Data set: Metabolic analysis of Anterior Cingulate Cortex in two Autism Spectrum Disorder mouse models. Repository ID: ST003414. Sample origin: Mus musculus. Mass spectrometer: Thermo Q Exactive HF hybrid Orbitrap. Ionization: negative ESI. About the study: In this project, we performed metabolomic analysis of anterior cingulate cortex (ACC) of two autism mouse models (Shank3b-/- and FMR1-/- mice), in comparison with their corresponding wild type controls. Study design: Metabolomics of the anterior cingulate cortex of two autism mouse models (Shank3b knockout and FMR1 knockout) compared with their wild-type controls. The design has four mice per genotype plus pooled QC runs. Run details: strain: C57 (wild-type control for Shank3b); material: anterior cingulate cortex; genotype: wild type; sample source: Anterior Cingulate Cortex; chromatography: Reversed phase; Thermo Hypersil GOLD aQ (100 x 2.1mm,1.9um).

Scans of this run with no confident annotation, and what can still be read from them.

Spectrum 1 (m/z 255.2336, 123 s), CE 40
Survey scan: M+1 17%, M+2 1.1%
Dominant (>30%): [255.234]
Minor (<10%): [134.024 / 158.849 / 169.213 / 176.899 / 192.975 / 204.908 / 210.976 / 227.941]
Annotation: Tentative composition C16H31O2-. A better scan would help confirm this.

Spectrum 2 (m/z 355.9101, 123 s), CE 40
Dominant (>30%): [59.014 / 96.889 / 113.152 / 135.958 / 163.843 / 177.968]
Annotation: Likely inorganic or metal-containing ion. A better scan would help confirm this.

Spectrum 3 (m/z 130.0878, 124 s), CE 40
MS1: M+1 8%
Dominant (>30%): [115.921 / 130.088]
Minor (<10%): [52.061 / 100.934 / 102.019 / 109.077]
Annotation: The ion is C6H12NO2-.

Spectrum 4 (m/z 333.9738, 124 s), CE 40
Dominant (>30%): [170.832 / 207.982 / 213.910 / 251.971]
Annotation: Likely inorganic or metal-containing ion. The spectrum may be mixed.

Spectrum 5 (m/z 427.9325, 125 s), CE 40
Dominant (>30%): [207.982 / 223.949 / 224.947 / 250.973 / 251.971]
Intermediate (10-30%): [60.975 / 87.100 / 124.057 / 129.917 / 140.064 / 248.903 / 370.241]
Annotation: Likely inorganic or metal-containing ion.

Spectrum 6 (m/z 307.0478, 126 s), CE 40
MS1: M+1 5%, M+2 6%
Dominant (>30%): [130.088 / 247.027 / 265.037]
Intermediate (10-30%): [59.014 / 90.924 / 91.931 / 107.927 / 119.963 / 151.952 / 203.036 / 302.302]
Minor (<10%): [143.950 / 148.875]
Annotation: Tentative composition C14H11O8-.

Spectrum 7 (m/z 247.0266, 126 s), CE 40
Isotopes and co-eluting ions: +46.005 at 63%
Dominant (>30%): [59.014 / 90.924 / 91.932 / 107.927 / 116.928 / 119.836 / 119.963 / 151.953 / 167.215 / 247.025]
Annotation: Likely inorganic or metal-containing ion.

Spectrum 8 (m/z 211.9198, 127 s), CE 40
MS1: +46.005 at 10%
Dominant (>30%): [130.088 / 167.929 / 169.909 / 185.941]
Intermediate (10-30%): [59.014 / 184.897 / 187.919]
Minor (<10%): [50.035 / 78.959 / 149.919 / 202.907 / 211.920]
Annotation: Likely inorganic or metal-containing ion.

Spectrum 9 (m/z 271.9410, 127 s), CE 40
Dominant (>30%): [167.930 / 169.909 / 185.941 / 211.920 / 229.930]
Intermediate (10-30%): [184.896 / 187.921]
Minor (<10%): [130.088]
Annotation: Likely inorganic or metal-containing ion.

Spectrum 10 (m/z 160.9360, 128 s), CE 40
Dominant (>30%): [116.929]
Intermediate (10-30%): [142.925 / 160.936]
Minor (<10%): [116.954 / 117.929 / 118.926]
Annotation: Likely inorganic or metal-containing ion.

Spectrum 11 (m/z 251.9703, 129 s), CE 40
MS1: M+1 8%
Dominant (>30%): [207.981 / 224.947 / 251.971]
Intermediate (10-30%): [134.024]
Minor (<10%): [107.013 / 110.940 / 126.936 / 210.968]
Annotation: Likely inorganic or metal-containing ion.

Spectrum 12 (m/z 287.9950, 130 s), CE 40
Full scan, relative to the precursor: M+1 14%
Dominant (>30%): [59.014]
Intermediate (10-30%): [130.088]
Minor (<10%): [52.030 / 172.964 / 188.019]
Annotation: Ranked ion formulas (unconfirmed): C8H8N3O5P2-, score 0.17. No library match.

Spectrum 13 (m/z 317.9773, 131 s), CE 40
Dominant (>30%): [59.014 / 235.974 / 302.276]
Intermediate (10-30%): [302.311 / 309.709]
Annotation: Reads as salt cluster ion (C6H11NO8PNaK-).

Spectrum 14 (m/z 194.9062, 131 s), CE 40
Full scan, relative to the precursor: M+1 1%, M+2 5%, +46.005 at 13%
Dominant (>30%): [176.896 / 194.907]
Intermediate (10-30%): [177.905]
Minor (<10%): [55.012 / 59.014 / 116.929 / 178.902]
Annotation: Likely inorganic or metal-containing ion.

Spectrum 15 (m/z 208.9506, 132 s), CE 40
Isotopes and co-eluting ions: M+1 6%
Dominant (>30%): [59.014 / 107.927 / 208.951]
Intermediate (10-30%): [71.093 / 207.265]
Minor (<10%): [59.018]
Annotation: Likely inorganic or metal-containing ion. A better scan would help confirm this.

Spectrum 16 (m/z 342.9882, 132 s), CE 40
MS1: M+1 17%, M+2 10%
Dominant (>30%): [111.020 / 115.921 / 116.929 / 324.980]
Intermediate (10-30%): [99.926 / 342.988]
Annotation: Likely inorganic or metal-containing ion.

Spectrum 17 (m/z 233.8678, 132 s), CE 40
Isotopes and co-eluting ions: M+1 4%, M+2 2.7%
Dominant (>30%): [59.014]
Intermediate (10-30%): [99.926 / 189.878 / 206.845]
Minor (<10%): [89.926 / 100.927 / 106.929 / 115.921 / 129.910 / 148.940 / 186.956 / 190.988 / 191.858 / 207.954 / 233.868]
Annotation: Likely inorganic or metal-containing ion.

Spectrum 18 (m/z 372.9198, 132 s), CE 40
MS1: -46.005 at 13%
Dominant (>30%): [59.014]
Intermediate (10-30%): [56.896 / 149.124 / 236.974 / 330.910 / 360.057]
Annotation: Mass differences fit C2H2O to 330.910. No formula scored well. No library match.

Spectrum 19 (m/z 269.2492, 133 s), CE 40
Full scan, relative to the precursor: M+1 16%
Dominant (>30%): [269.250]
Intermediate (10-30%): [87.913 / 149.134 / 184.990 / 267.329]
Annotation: Tentative composition C17H33O2-.
